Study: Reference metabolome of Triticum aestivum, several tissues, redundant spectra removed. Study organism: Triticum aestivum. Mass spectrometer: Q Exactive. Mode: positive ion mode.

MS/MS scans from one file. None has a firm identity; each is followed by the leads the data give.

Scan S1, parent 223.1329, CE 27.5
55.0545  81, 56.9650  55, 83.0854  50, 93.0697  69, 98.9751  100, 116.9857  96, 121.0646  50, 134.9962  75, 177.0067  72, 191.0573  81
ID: Best ion formula, uncertain: C13H19O3+. Much of the strong signal is not assigned to this ion.

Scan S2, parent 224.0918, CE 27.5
56.9650  10, 84.0807  16 <C5H10N+>, 91.0540  100 <C7H7+>, 104.1069  17, 119.0489  100 <C8H7O+>, 137.0293  9, 147.0438  86 <C9H7O2+ loss of C2H7NO2>, 175.0387  88 <C10H7O3+ loss of CH7NO>, 179.0693  11 <C10H11O3+ loss of CH3NO>, 207.0650  78 <C11H11O4+ loss of NH3>
ID: [M+H]+ of C11H13NO4; a weak lead is 2-Propenamide, 3-(4-hydroxy-3,5-dimethoxyphenyl)-, (E)-, COc1cc(C=CC(N)=O)cc(OC)c1O or something close to it. Likely class: Cinnamic acids and derivatives.
Structure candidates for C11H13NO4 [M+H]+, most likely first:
  2-Propenamide, 3-(4-hydroxy-3,5-dimethoxyphenyl)-, (E)-, COc1cc(C=CC(N)=O)cc(OC)c1O, p=0.36
  not listed, p=0.64

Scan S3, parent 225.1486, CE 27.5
67.0543  36 <C5H7+>, 81.0698  54 <C6H9+>, 85.0283  98 <C4H5O2+>, 91.0541  60 <C7H7+>, 95.0491  41 <C6H7O+>, 105.0697  43 <C8H9+>, 119.0188  100, 123.1166  51 <C9H15+>, 137.0294  67, 149.0958  34 <C10H13O+ loss of C3H8O2>
ID: Likely formula C13H20O3 ([M+H]+, ion C13H21O3+).

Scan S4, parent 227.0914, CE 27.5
65.0386  11 <C5H5+>, 73.0283  30 <C3H5O2+>, 85.0283  7 <C4H5O2+>, 95.0490  8 <C6H7O+>, 140.0466  51 <C7H8O3+•>, 155.0701  25 <C8H11O3+ loss of C3H4O2>, 171.0651  13 <C8H11O4+ loss of C3H4O>, 181.0493  100 <C9H9O4+ loss of C2H6O>, 209.0808  9 <C11H13O4+ loss of H2O>, 227.0914  11 <precursor>
ID: [M+H]+ of C11H14O5; best candidate, uncertain: COc1cc(C(=O)CCO)cc(OC)c1O. Likely class: Organooxygen compounds.
Structure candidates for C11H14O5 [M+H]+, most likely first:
  COc1cc(C(=O)CCO)cc(OC)c1O, p=0.67
  not listed, p=0.33

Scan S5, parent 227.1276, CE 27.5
55.0545  100 <C4H7+>, 67.0542  50 <C5H7+>, 79.0539  57 <C6H7+>, 81.0696  56 <C6H9+>, 93.0696  51 <C7H9+>, 95.0854  42 <C7H11+>, 97.1009  52 <C7H13+>, 100.1119  68, 107.0855  64 <C8H11+>, 227.1277  56 <precursor>
ID: Likely formula C12H18O4 ([M+H]+, ion C12H19O4+).
Structure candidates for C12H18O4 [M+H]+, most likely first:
  [(2E,6E)-8-acetyloxyocta-2,6-dienyl] acetate, CC(=O)OCC=CCCC=CCOC(C)=O, p=0.09
  bis(prop-2-enyl) hexanedioate, C=CCOC(=O)CCCCC(=O)OCC=C, p=0.04
  not listed, p=0.87

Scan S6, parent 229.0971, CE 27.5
56.9650  5, 70.0651  6 <C4H8N+>, 123.0439  12 <C7H7O2+>, 124.0519  5, 151.0382  4, 167.0700  100, 182.0836  81 <C12H10N2+•>, 183.0913  13 <C12H11N2+ loss of CH2O2>, 211.0862  50 <C13H11N2O+ loss of H2O>, 229.0967  24 <precursor>
ID: Likely formula C13H12N2O2 ([M+H]+, ion C13H13N2O2+).

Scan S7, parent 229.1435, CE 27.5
56.9651  12, 70.0650  9, 71.0491  26 <C4H7O+>, 93.0698  9 <C7H9+>, 95.0489  54 <C6H7O+>, 99.0438  63 <C5H7O2+>, 109.0647  14 <C7H9O+>, 135.0801  14 <C9H11O+ loss of C3H10O3>, 182.0831  13, 183.0913  100
ID: Likely formula C12H20O4 ([M+H]+, ion C12H21O4+).
Structure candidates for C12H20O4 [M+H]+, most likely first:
  11-hydroxydodecane-2,5,8-trione, CC(=O)CCC(=O)CCC(=O)CCC(C)O, p=0.33
  not listed, p=0.67

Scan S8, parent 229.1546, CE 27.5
58.0653  11 <C3H8N+>, 60.0810  11 <C3H10N+ protonated trimethylamine>, 70.0651  65 <C4H8N+ pyrrolinium (proline/pyrrolidine immonium)>, 96.0808  4 <C6H10N+>, 114.0549  8 <C5H8NO2+>, 114.0914  3 <C6H12NO+>, 124.0756  7 <C7H10NO+>, 142.0862  56 <C7H12NO2+ loss of C4H9NO>, 170.0804  3 <C8H12NO3+ loss of C3H9N>, 229.1544  100 <precursor>
ID: Likely Tmap, CC(C(=O)N1CCCC1C(=O)[O-])[N+](C)(C)C (C11H21N2O3, [M]+). Likely class: Carboxylic acids and derivatives.
Structure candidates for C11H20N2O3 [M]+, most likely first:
  Tmap, CC(C(=O)N1CCCC1C(=O)[O-])[N+](C)(C)C, p=0.70
  not listed, p=0.30

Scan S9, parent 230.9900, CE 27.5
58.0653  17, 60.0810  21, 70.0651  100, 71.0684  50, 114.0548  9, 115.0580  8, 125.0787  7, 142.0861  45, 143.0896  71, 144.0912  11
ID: No annotation.

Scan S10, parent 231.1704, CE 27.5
55.0545  16 <C4H7+>, 56.9650  2, 72.0807  100 <C4H10N+>, 73.0106  4, 86.0962  5 <C5H12N+>, 101.0054  32, 114.1025  9, 171.0944  4, 172.0786  4, 231.1703  2 <precursor>
ID: Best ion formula, uncertain: C11H23N2O3+. This spectrum alone may not be enough to confirm it.

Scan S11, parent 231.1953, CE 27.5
55.0545  44 <C4H7+>, 67.0543  76 <C5H7+>, 69.0335  50 <C4H5O+>, 69.0698  43 <C5H9+>, 79.0541  53 <C6H7+>, 81.0697  85 <C6H9+>, 93.0697  52 <C7H9+>, 95.0854  100 <C7H11+>, 109.1011  34 <C8H13+>, 121.1011  40 <C9H13+>
ID: Best ion formula, uncertain: C13H27O3+. This spectrum alone may not be enough to confirm it.

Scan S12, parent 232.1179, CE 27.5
68.0495  22 <C4H6N+>, 69.0698  17 <C5H9+>, 73.0284  24 <C3H5O2+>, 86.0963  100 <C5H12N+>, 91.0540  27 <C7H7+>, 97.0281  14 <C5H5O2+>, 100.0390  30 <C4H6NO2+>, 101.0231  32 <C4H5O3+>, 133.1010  29, 186.0910  30
ID: [M+H]+ of C10H17NO5; a weak lead is 2-(3-carboxypropanoylamino)-3-methylpentanoic acid, CCC(C)C(NC(=O)CCC(=O)O)C(=O)O or something close to it. Likely class: Carboxylic acids and derivatives.
Structure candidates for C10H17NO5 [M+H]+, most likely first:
  2-(3-carboxypropanoylamino)-3-methylpentanoic acid, CCC(C)C(NC(=O)CCC(=O)O)C(=O)O, p=0.34
  N-succinyl-leucine, CC(C)CC(NC(=O)CCC(=O)O)C(=O)O, p=0.30
  not listed, p=0.36

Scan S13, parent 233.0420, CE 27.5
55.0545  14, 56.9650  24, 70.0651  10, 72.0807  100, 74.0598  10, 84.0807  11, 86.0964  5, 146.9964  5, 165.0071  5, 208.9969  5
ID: By mass alone: 84.0807 C5H10N+, 74.0598 C3H8NO+, 72.0807 C4H10N+, 70.0651 C4H8N+, 55.0545 C4H7+.

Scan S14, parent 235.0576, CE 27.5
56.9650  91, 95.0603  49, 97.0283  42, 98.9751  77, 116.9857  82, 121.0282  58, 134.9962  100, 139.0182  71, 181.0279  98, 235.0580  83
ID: By mass alone: 97.0283 C5H5O2+, 95.0603 C5H7N2+.

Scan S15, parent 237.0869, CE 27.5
94.0649  33 <C6H8N+>, 98.9751  52, 116.9857  85, 118.0649  62 <C8H8N+>, 120.0805  55 <C8H10N+>, 134.9962  100, 136.0756  51 <C8H10NO+>, 146.0599  99 <C9H8NO+ loss of C2H5NO3>, 153.0068  31, 174.0546  44 <C10H8NO2+ loss of CH5NO2>
ID: [M+H]+ of C11H12N2O4; best candidate, uncertain: Formylkynurenine, NC(CC(=O)c1ccccc1NC=O)C(=O)O.
Structure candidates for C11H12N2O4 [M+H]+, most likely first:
  Formylkynurenine, NC(CC(=O)c1ccccc1NC=O)C(=O)O, p=0.56
  4-(2-aminophenyl)-2-formamido-4-oxobutanoic acid, Nc1ccccc1C(=O)CC(NC=O)C(=O)O, p=0.04
  not listed, p=0.40

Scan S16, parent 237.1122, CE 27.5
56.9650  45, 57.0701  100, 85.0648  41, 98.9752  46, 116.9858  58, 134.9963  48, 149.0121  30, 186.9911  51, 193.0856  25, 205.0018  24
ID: The ion is C13H17O4+.

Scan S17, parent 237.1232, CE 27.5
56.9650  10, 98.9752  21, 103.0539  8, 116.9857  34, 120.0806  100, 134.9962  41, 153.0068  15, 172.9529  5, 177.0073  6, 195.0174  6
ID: Best ion formula, uncertain: C12H17N2O3+.

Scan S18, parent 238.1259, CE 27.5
57.0701  14 <C4H9+>, 72.0443  76 <C3H6NO+>, 72.9977  2, 88.0214  100 <C3H6NS+>, 182.0631  17 <C9H12NOS+ loss of C4H8>, 238.1252  16 <precursor>
ID: [M+H]+ of C13H19NOS; best candidate, uncertain: O-(4-tert-butylphenyl) N,N-dimethylcarbamothioate, CN(C)C(=S)Oc1ccc(C(C)(C)C)cc1. Likely class: Benzene and substituted derivatives.
Structure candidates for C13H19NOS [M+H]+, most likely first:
  O-(4-tert-butylphenyl) N,N-dimethylcarbamothioate, CN(C)C(=S)Oc1ccc(C(C)(C)C)cc1, p=0.53
  not listed, p=0.47

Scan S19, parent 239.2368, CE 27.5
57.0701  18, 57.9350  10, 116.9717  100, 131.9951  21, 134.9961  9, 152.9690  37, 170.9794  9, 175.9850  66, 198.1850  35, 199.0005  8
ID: Best ion formula, uncertain: C16H31O+. This spectrum alone may not be enough to confirm it. Much of the strong signal is not assigned to this ion.

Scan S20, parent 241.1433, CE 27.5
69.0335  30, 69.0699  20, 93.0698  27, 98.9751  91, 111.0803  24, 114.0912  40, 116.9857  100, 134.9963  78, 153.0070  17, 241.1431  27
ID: Best ion formula, uncertain: C13H21O4+. This spectrum alone may not be enough to confirm it. Much of the strong signal is not assigned to this ion.

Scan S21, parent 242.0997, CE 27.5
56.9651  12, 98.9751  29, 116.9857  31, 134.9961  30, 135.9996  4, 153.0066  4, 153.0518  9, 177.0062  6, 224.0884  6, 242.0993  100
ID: Mass differences fit H2O to 224.0884.

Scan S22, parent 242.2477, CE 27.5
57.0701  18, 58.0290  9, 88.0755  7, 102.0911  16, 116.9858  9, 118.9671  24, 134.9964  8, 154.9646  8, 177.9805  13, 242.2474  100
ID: The ion is C15H32NO+.

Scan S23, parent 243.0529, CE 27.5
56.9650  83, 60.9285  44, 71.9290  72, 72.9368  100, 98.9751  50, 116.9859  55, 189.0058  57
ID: Reads as inorganic or metal-containing ion.

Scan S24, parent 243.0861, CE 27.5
65.0386  3, 67.0543  3, 81.0697  7 <C6H9+>, 95.0489  4, 108.0203  3, 111.0438  4, 141.0544  8 <C7H9O3+>, 151.0388  100 <C8H7O3+ loss of C3H8O3>, 198.1485  8, 226.1433  5
ID: Likely formula C11H14O6 ([M+H]+, ion C11H15O6+).
Structure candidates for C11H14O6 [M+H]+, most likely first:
  Hydroxypropan-2', 3'-diol orsellinate, Cc1cc(O)cc(O)c1C(=O)OCC(O)CO, p=0.11
  2-(2,4-dihydroxy-6-methylbenzoyl)-glycerol, Cc1cc(O)cc(O)c1C(=O)OC(CO)CO, p=0.04
  not listed, p=0.85

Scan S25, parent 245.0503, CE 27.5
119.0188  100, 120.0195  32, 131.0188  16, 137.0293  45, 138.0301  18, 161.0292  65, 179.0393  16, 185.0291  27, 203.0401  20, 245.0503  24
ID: Mass differences fit C2H2O to 203.0401, C2H4O2 to 185.0291.

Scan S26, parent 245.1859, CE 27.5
69.0698  18 <C5H9+>, 72.9370  4, 86.0963  100 <C5H12N+>, 90.9475  4, 102.9681  2, 108.9582  2, 120.9784  3, 138.9890  3, 167.9715  3, 245.1855  4 <precursor>
ID: [M+H]+ of C12H24N2O3; a weak lead is H-Leu-Ile-OH, CCC(C)C(NC(=O)C(N)CC(C)C)C(=O)O or something close to it. Likely class: Carboxylic acids and derivatives.
Structure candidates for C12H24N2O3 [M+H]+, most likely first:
  Isoleucylisoleucine, CCC(C)C(N)C(=O)NC(C(=O)O)C(C)CC, p=0.06
  Leucylleucine, CC(C)CC(N)C(=O)NC(CC(C)C)C(=O)O, p=0.05
  H-Leu-Ile-OH, CCC(C)C(NC(=O)C(N)CC(C)C)C(=O)O, p=0.05
  H-Ile-Leu-OH, CCC(C)C(N)C(=O)NC(CC(C)C)C(=O)O, p=0.04
  not listed, p=0.80

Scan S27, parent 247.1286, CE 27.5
55.0545  10 <C4H7+>, 69.0698  8 <C5H9+>, 70.0650  12 <C4H8N+>, 72.0807  100 <C4H10N+>, 84.0443  82 <C4H6NO+>, 86.0963  86 <C5H12N+>, 102.0548  11 <C4H8NO2+>, 118.0860  32 <C5H12NO2+>, 183.1126  20 <C9H15N2O2+ loss of CH2O2 + H2O>, 229.1178  13 <C10H17N2O4+ loss of H2O>
ID: [M+H]+ of C10H18N2O5; a weak lead is H-glu-val-oh, CC(C)C(NC(=O)C(N)CCC(=O)O)C(=O)O or something close to it. Likely class: Carboxylic acids and derivatives.
Structure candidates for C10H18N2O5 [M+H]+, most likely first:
  H-glu-val-oh, CC(C)C(NC(=O)C(N)CCC(=O)O)C(=O)O, p=0.42
  gamma-glutamylvaline, CC(C)C(NC(=O)CCC(N)C(=O)O)C(=O)O, p=0.05
  not listed, p=0.53

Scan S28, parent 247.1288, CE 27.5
55.0545  8 <C4H7+>, 72.0807  100 <C4H10N+ valine immonium>, 84.0443  88 <C4H6NO+>, 86.0963  8 <C5H12N+>, 118.0859  27 <C5H12NO2+ (piece *NC(C(=O)O)C(C)C)>, 130.0495  9 <C5H8NO3+ (piece *C(=O)CCC(N)C(=O)O)>, 156.1014  4 <C8H14NO2+ loss of C2H5NO3>, 184.0965  17 <C9H14NO3+ loss of CH5NO2>, 230.1011  6 <C10H16NO5+ loss of NH3>, 247.1292  9 <precursor>
ID: Likely gamma-glutamylvaline, CC(C)C(NC(=O)CCC(N)C(=O)O)C(=O)O (C10H18N2O5, [M+H]+). Likely class: Carboxylic acids and derivatives.
Structure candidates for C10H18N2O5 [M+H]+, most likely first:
  gamma-glutamylvaline, CC(C)C(NC(=O)CCC(N)C(=O)O)C(=O)O, p=0.71
  2-amino-5-[[(1S)-1-carboxybutyl]amino]-5-oxopentanoic acid, CCCC(NC(=O)CCC(N)C(=O)O)C(=O)O, p=0.04
  not listed, p=0.25

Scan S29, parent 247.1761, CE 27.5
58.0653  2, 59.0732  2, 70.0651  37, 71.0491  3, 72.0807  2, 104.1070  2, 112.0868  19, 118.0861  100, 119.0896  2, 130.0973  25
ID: Tentative formulas, best first: C10H23N4O3+ (96% of fragment height). The first would be C10H22N4O3 as [M+H]+. Under C10H23N4O3+: main product ions: 130.0973 C5H12N3O+, 118.0861 C5H12NO2+, 112.0868 C5H10N3+, 70.0651 C4H8N+.

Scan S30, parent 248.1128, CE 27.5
69.0699  38 <C5H9+>, 86.0963  100 <C5H12N+>, 98.0235  25 <C4H4NO2+>, 98.9751  29, 110.0235  20 <C5H4NO2+>, 116.0341  22 <C4H6NO3+>, 116.9857  29, 147.0439  38 <C9H7O2+>, 184.0967  24 <C9H14NO3+ loss of CH2O2 + H2O>, 202.1070  40 <C9H16NO4+ loss of CH2O2>
ID: Best ion formula, uncertain: C10H18NO6+. This spectrum alone may not be enough to confirm it.
Structure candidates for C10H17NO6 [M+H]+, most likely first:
  CCC(C)C(NC(=O)C(O)CC(=O)O)C(=O)O (in silico), p=0.09
  CCC(C)C(NC(=O)CC(O)C(=O)O)C(=O)O, p=0.03
  not listed, p=0.88

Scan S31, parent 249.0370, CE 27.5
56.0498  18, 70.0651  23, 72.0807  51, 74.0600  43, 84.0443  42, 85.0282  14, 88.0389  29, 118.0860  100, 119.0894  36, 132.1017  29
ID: By mass alone: 88.0389 C3H6NO2+, 85.0282 C4H5O2+, 84.0443 C4H6NO+, 74.0600 C3H8NO+, 72.0807 C4H10N+, 70.0651 C4H8N+, 56.0498 C3H6N+. Commonly read as 84.0443 (glutamate or glutamine fragment), 70.0651 (proline immonium), though other structures fit.

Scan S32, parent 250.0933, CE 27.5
56.9651  3, 57.0337  2, 67.0179  2, 136.0616  100 <C5H6N5+>, 250.0924  7 <precursor>
ID: Best ion formula, uncertain: C10H12N5O3+.
Structure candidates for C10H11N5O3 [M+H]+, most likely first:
  Nc1ncnc2c1ncn2C1OC(CO)C2OC21, p=0.24
  2-(6-aminopurin-9-yl)-5-methylideneoxolane-3,4-diol, C=C1OC(n2cnc3c(N)ncnc32)C(O)C1O, p=0.07
  Nc1ncnc2c1ncn2C1OC(CO)=CC1O, p=0.06
  not listed, p=0.63

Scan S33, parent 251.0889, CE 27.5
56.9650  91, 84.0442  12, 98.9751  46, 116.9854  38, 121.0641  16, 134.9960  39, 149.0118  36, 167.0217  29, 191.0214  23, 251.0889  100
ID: By mass alone: 84.0442 C4H6NO+.

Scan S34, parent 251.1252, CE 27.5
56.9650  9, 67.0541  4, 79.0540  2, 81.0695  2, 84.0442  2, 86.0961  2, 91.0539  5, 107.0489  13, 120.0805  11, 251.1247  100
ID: By mass alone: 120.0805 C8H10N+, 86.0961 C5H12N+, 84.0442 C4H6NO+, 81.0695 C6H9+, 79.0540 C6H7+, 67.0541 C5H7+. Commonly read as 120.0805 (phenylalanine immonium), 86.0961 (leucine or isoleucine immonium), 84.0442 (glutamate or glutamine fragment), though other structures fit.
